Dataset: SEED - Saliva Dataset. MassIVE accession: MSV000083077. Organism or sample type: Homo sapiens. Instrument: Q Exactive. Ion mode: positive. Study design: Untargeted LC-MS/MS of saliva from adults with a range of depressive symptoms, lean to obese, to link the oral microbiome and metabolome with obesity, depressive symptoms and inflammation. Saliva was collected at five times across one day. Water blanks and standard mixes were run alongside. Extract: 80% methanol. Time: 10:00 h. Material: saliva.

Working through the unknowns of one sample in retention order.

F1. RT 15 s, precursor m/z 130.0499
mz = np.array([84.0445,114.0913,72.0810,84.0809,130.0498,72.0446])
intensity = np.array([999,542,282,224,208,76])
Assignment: Best ion formula, uncertain: C5H8NO3+.

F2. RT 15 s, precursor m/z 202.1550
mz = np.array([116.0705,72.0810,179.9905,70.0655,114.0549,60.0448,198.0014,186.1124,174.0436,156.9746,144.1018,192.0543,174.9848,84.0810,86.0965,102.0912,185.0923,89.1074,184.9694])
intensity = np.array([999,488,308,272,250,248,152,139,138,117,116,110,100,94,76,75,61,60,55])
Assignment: Best ion formula, uncertain: C9H20N3O2+. Likely class: Carboxylic acids and derivatives.
Assigned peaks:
144.1018 C7H14NO2+ (loss of C2H6N2)
116.0705 C5H10NO2+ (loss of C4H10N2)
114.0549 C5H8NO2+ (loss of C4H12N2)
102.0912 C5H12NO+
89.1074 C4H13N2+
86.0965 C5H12N+
84.0810 C5H10N+
72.0810 C4H10N+
70.0655 C4H8N+
60.0448 C2H6NO+

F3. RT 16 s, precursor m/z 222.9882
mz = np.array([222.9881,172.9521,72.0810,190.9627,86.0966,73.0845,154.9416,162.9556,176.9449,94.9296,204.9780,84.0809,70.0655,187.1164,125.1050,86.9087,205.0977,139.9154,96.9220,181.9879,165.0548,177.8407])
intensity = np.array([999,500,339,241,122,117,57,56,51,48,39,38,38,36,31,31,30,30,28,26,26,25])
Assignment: Neutral losses: CH4O to 190.9627.
